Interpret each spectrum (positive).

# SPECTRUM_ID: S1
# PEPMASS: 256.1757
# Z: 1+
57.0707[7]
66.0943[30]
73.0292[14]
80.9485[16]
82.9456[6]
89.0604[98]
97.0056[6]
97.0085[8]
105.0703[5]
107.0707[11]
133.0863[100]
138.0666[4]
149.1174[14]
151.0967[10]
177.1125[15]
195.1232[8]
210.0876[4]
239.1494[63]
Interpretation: [M+NH4]+ of C10H22O6, probably pentaethylene glycol, OCCOCCOCCOCCOCCO. Class: Organooxygen compounds. The spectrum may be mixed. Retention time: 1.1 min. Energy setting: 27.5.
Candidates for C10H22O6 [M+NH4]+, with the chance of each: pentaethylene glycol, OCCOCCOCCOCCOCCO 0.87; not listed 0.13
Annotated peaks: m/z 239.1494 C10H23O6+ loss of NH3; m/z 195.1232 C8H19O5+ (*OCCOCCOCCOCCO); m/z 177.1125 C8H17O4+ (*CCOCCOCCOCCO); m/z 151.0967 C6H15O4+ (*OCCOCCOCCO); m/z 149.1174 C7H17O3+; m/z 133.0863 C6H13O3+ (*CCOCCOCCO); m/z 107.0707 C4H11O3+ (*OCCOCCO); m/z 105.0703 C8H9+; m/z 89.0604 C4H9O2+ (*CCOCCO); m/z 73.0292 C3H5O2+; m/z 57.0707 C4H9+

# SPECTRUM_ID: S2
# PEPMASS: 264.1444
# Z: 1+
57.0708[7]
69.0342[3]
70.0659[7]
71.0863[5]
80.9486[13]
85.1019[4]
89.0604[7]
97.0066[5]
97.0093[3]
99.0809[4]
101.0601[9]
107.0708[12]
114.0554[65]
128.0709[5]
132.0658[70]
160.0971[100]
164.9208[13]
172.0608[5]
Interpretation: Best ion formula, uncertain: C11H22NO6+. Retention time: 1.1 min. Energy setting: 27.5.
Annotated peaks: m/z 160.0971 C7H14NO3+; m/z 132.0658 C5H10NO3+; m/z 128.0709 C6H10NO2+; m/z 114.0554 C5H8NO2+; m/z 107.0708 C4H11O3+; m/z 101.0601 C5H9O2+; m/z 99.0809 C6H11O+; m/z 89.0604 C4H9O2+; m/z 85.1019 C6H13+; m/z 71.0863 C5H11+; m/z 70.0659 C4H8N+; m/z 57.0708 C4H9+

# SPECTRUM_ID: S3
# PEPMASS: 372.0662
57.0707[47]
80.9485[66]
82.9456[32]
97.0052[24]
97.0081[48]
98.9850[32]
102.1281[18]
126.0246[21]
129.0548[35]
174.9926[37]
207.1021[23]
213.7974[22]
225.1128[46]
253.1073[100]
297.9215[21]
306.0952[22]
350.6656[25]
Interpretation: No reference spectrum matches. No formula scored well. Low-mass fragments fit 129.0548 C6H9O3+, 102.1281 C6H16N+, 57.0707 C4H9+. The spectrum may be mixed. Retention time: 1.2 min. Energy setting: 27.5.

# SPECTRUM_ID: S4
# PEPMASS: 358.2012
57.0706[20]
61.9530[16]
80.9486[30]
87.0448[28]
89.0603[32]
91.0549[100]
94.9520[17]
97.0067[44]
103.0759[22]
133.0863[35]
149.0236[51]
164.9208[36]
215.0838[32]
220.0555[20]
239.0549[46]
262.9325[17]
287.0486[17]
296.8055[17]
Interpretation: Best ion formula, uncertain: C21H28NO4+. This scan alone may not settle the call. Retention time: 1.1 min. Energy setting: 27.5.

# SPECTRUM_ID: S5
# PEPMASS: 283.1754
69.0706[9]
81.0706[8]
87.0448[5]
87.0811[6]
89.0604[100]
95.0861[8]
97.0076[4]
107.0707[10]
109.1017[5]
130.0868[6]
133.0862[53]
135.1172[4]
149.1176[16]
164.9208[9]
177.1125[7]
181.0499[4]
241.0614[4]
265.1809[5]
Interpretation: [M+H]+ of C12H26O7, probably Hexaethylene glycol, OCCOCCOCCOCCOCCOCCO. Class: Organooxygen compounds. Retention time: 0.9 min. Energy setting: 27.5.
Candidates for C12H26O7 [M+H]+, with the chance of each: Hexaethylene glycol, OCCOCCOCCOCCOCCOCCO 0.82; not listed 0.18
Annotated peaks: m/z 177.1125 C8H17O4+ (*CCOCCOCCOCCO); m/z 149.1176 C7H17O3+; m/z 135.1172 C10H15+; m/z 133.0862 C6H13O3+ (*CCOCCOCCO); m/z 109.1017 C8H13+; m/z 107.0707 C4H11O3+ (*OCCOCCO); m/z 95.0861 C7H11+; m/z 89.0604 C4H9O2+ (*CCOCCO); m/z 87.0811 C5H11O+; m/z 87.0448 C4H7O2+; m/z 81.0706 C6H9+; m/z 69.0706 C5H9+

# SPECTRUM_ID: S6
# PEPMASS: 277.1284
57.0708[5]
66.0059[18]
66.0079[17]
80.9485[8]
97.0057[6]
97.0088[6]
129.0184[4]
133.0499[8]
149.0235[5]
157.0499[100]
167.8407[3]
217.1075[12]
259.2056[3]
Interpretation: [M+H]+ of C12H20O7, probably Triethyl citrate, CCOC(=O)CC(O)(CC(=O)OCC)C(=O)OCC. Class: Carboxylic acids and derivatives. The spectrum may be mixed. Retention time: 1.1 min. Energy setting: 27.5.
Candidates for C12H20O7 [M+H]+, with the chance of each: Triethyl citrate, CCOC(=O)CC(O)(CC(=O)OCC)C(=O)OCC 0.83; not listed 0.17
Annotated peaks: m/z 217.1075 C10H17O5+ loss of C2H4O2; m/z 157.0499 C7H9O4+; m/z 149.0235 C8H5O3+; m/z 133.0499 C5H9O4+; m/z 57.0708 C4H9+

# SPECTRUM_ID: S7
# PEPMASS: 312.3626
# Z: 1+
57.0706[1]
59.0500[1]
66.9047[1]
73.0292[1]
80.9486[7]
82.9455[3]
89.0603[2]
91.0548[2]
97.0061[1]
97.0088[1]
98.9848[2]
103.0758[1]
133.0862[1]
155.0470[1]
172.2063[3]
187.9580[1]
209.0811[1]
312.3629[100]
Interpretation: Best ion formula, uncertain: C21H46N+. The call may need more than this one scan. Retention time: 1.1 min. Energy setting: 27.5.

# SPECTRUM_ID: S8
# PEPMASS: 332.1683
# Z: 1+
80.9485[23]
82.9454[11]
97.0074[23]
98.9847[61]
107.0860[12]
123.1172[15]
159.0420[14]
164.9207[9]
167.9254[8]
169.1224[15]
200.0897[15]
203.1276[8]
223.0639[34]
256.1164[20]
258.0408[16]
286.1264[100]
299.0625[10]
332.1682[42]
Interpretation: Best ion formula, uncertain: C13H27NNaO7+. Another ion of the same compound would help confirm this. The spectrum may be mixed. Retention time: 1.0 min. Energy setting: 27.5.
Annotated peaks: m/z 332.1682 precursor; m/z 286.1264 C11H21NNaO6+ loss of C2H6O; m/z 256.1164 C10H19NNaO5+ loss of C3H8O2; m/z 200.0897 C7H15NNaO4+; m/z 169.1224 C10H17O2+; m/z 123.1172 C9H15+; m/z 107.0860 C8H11+

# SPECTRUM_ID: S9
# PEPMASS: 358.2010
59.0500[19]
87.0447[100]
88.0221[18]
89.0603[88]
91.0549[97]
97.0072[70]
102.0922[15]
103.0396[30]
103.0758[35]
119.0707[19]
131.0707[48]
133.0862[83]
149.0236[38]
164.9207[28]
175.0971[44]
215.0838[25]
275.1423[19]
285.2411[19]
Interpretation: Best ion formula, uncertain: C21H28NO4+. This scan alone may not settle the call. Retention time: 1.0 min. Energy setting: 27.5.
Annotated peaks: m/z 175.0971 C8H15O4+; m/z 149.0236 C8H5O3+; m/z 131.0707 C6H11O3+; m/z 119.0707 C5H11O3+; m/z 103.0758 C5H11O2+; m/z 103.0396 C4H7O3+; m/z 102.0922 C5H12NO+; m/z 91.0549 C7H7+; m/z 87.0447 C4H7O2+; m/z 59.0500 C3H7O+

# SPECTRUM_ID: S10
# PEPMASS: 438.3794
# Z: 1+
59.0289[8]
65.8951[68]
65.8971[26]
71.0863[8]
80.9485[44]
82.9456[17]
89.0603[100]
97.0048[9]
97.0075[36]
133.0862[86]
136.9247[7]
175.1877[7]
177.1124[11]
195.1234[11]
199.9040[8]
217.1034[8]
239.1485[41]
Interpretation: Ion formula C23H52NO6+; adduct and structure open. This scan alone may not settle the call. Retention time: 1.2 min. Energy setting: 27.5.

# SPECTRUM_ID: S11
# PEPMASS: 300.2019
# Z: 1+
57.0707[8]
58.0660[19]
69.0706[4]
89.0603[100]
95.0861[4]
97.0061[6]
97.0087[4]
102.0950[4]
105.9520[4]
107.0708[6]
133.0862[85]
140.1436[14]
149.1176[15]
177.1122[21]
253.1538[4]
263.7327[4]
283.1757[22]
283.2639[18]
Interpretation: [M+NH4]+ of C12H26O7, probably Hexaethylene glycol, OCCOCCOCCOCCOCCOCCO. Class: Organooxygen compounds. The spectrum may be mixed. Retention time: 1.1 min. Energy setting: 27.5.
Candidates for C12H26O7 [M+NH4]+, with the chance of each: Hexaethylene glycol, OCCOCCOCCOCCOCCOCCO 0.86; not listed 0.14
Annotated peaks: m/z 283.1757 C12H27O7+ loss of NH3; m/z 149.1176 C7H17O3+; m/z 133.0862 C6H13O3+ (*CCOCCOCCO); m/z 107.0708 C4H11O3+ (*OCCOCCO); m/z 89.0603 C4H9O2+ (*CCOCCO); m/z 57.0707 C4H9+

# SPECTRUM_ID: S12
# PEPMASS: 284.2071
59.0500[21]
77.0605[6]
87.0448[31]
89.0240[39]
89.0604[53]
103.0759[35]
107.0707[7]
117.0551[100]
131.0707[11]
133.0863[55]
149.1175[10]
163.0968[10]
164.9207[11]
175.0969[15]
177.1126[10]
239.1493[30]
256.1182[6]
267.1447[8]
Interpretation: C12H30NO6+; most likely C12H26O6 as [M+NH4]+. No structure assigned. Retention time: 0.9 min. Energy setting: 27.5.
Annotated peaks: m/z 239.1493 C10H23O6+ loss of C2H7N; m/z 149.1175 C7H17O3+; m/z 133.0863 C6H13O3+; m/z 131.0707 C6H11O3+; m/z 117.0551 C5H9O3+; m/z 107.0707 C4H11O3+; m/z 103.0759 C5H11O2+; m/z 89.0604 C4H9O2+; m/z 89.0240 C3H5O3+; m/z 87.0448 C4H7O2+; m/z 77.0605 C3H9O2+; m/z 59.0500 C3H7O+

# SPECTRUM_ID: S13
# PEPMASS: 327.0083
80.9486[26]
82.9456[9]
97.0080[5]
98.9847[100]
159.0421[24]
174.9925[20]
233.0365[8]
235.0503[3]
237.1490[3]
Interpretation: Best ion formula, uncertain: C9H19Cl3O4P+. The spectrum may be mixed. Retention time: 1.2 min. Energy setting: 27.5.

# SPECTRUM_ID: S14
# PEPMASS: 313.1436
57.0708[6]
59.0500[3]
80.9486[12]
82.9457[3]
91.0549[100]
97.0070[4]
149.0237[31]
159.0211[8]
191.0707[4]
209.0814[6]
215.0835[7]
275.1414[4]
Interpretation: [M+H]+ of C19H20O4; probably Benzyl butyl phthalate, CCCCOC(=O)c1ccccc1C(=O)OCc1ccccc1 or a near isomer. Class: Benzene and substituted derivatives. Retention time: 1.0 min. Energy setting: 27.5.
Candidates for C19H20O4 [M+H]+, with the chance of each: Benzyl butyl phthalate, CCCCOC(=O)c1ccccc1C(=O)OCc1ccccc1 0.82; not listed 0.18
Annotated peaks: m/z 209.0814 C11H13O4+; m/z 149.0237 C8H5O3+; m/z 91.0549 C7H7+; m/z 57.0708 C4H9+

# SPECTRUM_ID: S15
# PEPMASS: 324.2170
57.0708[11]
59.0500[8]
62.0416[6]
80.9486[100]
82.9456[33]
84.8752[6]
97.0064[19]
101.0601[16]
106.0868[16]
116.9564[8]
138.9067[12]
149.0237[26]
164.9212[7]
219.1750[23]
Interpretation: C18H30NO4+; most likely C18H26O4 as [M+NH4]+. No structure assigned. Some main peaks are unassigned, so the spectrum may be mixed. Retention time: 1.1 min. Energy setting: 27.5.

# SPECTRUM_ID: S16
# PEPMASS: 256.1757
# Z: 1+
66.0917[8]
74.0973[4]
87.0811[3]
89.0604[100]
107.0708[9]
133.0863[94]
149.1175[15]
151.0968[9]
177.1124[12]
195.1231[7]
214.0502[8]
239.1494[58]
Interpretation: [M+NH4]+ of C10H22O6, probably pentaethylene glycol, OCCOCCOCCOCCOCCO. Class: Organooxygen compounds. Retention time: 0.9 min. Energy setting: 27.5.
Candidates for C10H22O6 [M+NH4]+, with the chance of each: pentaethylene glycol, OCCOCCOCCOCCOCCO 0.89; not listed 0.11
Annotated peaks: m/z 239.1494 C10H23O6+ loss of NH3; m/z 195.1231 C8H19O5+ (*OCCOCCOCCOCCO); m/z 177.1124 C8H17O4+ (*CCOCCOCCOCCO); m/z 151.0968 C6H15O4+ (*OCCOCCOCCO); m/z 149.1175 C7H17O3+; m/z 133.0863 C6H13O3+ (*CCOCCOCCO); m/z 107.0708 C4H11O3+ (*OCCOCCO); m/z 89.0604 C4H9O2+ (*CCOCCO)

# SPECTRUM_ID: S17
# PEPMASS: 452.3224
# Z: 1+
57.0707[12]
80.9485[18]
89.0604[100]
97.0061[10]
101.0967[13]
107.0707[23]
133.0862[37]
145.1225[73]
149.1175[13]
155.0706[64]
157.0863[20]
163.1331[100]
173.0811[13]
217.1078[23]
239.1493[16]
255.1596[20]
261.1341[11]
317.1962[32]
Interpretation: [M+NH4]+ of C22H42O8, probably Bis[2-(2-butoxyethoxy)ethyl] hexandioate, CCCCOCCOCCOC(=O)CCCCC(=O)OCCOCCOCCCC. Retention time: 1.1 min. Energy setting: 27.5.
Candidates for C22H42O8 [M+NH4]+, with the chance of each: Bis[2-(2-butoxyethoxy)ethyl] hexandioate, CCCCOCCOCCOC(=O)CCCCC(=O)OCCOCCOCCCC 0.71; not listed 0.29
Annotated peaks: m/z 239.1493 C10H23O6+; m/z 217.1078 C10H17O5+; m/z 173.0811 C8H13O4+; m/z 163.1331 C8H19O3+ (*OCCOCCOCCCC); m/z 157.0863 C8H13O3+; m/z 155.0706 C8H11O3+; m/z 149.1175 C7H17O3+; m/z 145.1225 C8H17O2+ (*CCOCCOCCCC); m/z 133.0862 C6H13O3+; m/z 107.0707 C4H11O3+; m/z 101.0967 C6H13O+ (*CCOCCCC); m/z 89.0604 C4H9O2+; m/z 57.0707 C4H9+ (*CCCC)

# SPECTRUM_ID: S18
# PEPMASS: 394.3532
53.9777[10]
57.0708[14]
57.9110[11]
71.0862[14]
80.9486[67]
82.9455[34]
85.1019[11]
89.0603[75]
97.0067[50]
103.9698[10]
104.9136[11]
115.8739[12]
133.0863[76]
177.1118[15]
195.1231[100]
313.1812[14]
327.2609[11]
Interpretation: C21H48NO5+; most likely C21H44O5 as [M+NH4]+. No structure assigned. Class: Organooxygen compounds. This scan alone may not settle the call. Retention time: 1.2 min. Energy setting: 27.5.
Candidates for C21H44O5 [M+NH4]+, with the chance of each: 2-[2-[2-(2-tridecoxyethoxy)ethoxy]ethoxy]ethanol, CCCCCCCCCCCCCOCCOCCOCCOCCO 0.18; CCCCCCCCCCCC(C)OCCOCCOCCOCCO (in silico) 0.03; not listed 0.79
Annotated peaks: m/z 195.1231 C8H19O5+; m/z 85.1019 C6H13+; m/z 71.0862 C5H11+; m/z 57.0708 C4H9+

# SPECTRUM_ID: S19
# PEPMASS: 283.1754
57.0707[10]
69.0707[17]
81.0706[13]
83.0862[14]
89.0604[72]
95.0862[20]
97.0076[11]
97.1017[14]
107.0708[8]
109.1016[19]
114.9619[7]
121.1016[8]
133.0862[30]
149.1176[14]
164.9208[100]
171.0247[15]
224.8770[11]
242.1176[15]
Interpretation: Ion formula C12H27O7+; adduct and structure open. This scan alone may not settle the call. The spectrum may be mixed. Retention time: 1.1 min. Energy setting: 27.5.
Annotated peaks: m/z 149.1176 C7H17O3+; m/z 133.0862 C6H13O3+; m/z 121.1016 C9H13+; m/z 109.1016 C8H13+; m/z 107.0708 C4H11O3+; m/z 97.1017 C7H13+; m/z 95.0862 C7H11+; m/z 89.0604 C4H9O2+; m/z 83.0862 C6H11+; m/z 81.0706 C6H9+; m/z 69.0707 C5H9+; m/z 57.0707 C4H9+

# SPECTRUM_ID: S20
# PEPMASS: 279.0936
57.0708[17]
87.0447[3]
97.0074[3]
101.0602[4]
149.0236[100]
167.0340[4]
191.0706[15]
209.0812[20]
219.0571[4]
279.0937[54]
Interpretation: Ion formula C18H16OP+; adduct and structure open. This scan alone may not settle the call. Some main peaks are unassigned, so the spectrum may be mixed. The spectrum may be mixed. Retention time: 1.1 min. Energy setting: 27.5.

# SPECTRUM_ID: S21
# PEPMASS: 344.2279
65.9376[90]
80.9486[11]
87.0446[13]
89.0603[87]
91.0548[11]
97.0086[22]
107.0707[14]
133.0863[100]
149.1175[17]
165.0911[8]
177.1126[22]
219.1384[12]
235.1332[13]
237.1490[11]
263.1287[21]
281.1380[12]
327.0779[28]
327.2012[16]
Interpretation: [M+NH4]+ of C14H30O8; best candidate, uncertain: heptaethylene glycol, OCCOCCOCCOCCOCCOCCOCCO. The spectrum may be mixed. Retention time: 1.1 min. Energy setting: 27.5.
Candidates for C14H30O8 [M+NH4]+, with the chance of each: heptaethylene glycol, OCCOCCOCCOCCOCCOCCOCCO 0.67; not listed 0.33
Annotated peaks: m/z 177.1126 C8H17O4+; m/z 165.0911 C10H13O2+; m/z 149.1175 C7H17O3+; m/z 133.0863 C6H13O3+; m/z 107.0707 C4H11O3+; m/z 91.0548 C7H7+; m/z 89.0603 C4H9O2+; m/z 87.0446 C4H7O2+

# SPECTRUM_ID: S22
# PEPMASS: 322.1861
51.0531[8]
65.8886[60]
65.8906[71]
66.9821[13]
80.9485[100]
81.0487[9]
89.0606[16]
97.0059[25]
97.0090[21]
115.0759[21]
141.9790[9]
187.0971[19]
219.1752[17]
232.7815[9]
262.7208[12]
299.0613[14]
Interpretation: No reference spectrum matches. No formula scored well. Low-mass fragments fit 115.0759 C6H11O2+, 89.0606 C4H9O2+. Possible markers: 89.0606 (polyethylene glycol unit). The spectrum may be mixed. Retention time: 1.1 min. Energy setting: 27.5.

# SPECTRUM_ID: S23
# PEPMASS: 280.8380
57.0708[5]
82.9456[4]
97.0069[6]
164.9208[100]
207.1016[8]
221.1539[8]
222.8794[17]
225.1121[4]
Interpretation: Likely inorganic or metal-containing ion. The spectrum may be mixed. Retention time: 1.2 min. Energy setting: 27.5.

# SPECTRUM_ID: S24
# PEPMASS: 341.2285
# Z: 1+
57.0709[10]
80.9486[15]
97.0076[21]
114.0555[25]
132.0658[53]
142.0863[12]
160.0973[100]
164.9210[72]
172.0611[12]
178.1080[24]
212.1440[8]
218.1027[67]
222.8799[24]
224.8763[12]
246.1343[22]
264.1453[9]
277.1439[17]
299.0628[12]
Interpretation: Best ion formula, uncertain: C14H33N2O7+. Another ion of the same compound would help confirm this. Retention time: 1.0 min. Energy setting: 27.5.
Annotated peaks: m/z 264.1453 C11H22NO6+ loss of C3H11NO; m/z 246.1343 C11H20NO5+ loss of C3H13NO2; m/z 178.1080 C7H16NO4+; m/z 172.0611 C7H10NO4+; m/z 160.0973 C7H14NO3+; m/z 142.0863 C7H12NO2+; m/z 132.0658 C5H10NO3+; m/z 114.0555 C5H8NO2+; m/z 57.0709 C4H9+

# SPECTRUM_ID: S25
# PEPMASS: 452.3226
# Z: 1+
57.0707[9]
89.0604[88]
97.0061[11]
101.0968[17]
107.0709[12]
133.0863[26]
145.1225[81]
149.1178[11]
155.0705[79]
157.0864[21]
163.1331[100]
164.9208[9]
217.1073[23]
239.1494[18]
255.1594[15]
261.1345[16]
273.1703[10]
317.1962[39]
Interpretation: [M+NH4]+ of C22H42O8, probably Bis[2-(2-butoxyethoxy)ethyl] hexandioate, CCCCOCCOCCOC(=O)CCCCC(=O)OCCOCCOCCCC. Retention time: 0.9 min. Energy setting: 27.5.
Candidates for C22H42O8 [M+NH4]+, with the chance of each: Bis[2-(2-butoxyethoxy)ethyl] hexandioate, CCCCOCCOCCOC(=O)CCCCC(=O)OCCOCCOCCCC 0.71; not listed 0.29
Annotated peaks: m/z 239.1494 C10H23O6+; m/z 217.1073 C10H17O5+; m/z 163.1331 C8H19O3+ (*OCCOCCOCCCC); m/z 157.0864 C8H13O3+; m/z 155.0705 C8H11O3+; m/z 149.1178 C7H17O3+; m/z 145.1225 C8H17O2+ (*CCOCCOCCCC); m/z 133.0863 C6H13O3+; m/z 107.0709 C4H11O3+; m/z 101.0968 C6H13O+ (*CCOCCCC); m/z 89.0604 C4H9O2+; m/z 57.0707 C4H9+ (*CCCC)

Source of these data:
Organism or sample type: Homo sapiens
Mass spectrometer: Thermo Q Exactive Orbitrap
Study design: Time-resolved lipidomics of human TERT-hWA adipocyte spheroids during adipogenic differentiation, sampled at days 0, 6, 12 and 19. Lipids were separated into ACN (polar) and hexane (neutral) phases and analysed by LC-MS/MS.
Treatment: adipogenic differentiation cocktail
Time: day 19
Extract: hexane phase
Material: Adipocyte spheroids
Method: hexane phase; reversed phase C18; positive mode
Strain: TERT-hWA
Data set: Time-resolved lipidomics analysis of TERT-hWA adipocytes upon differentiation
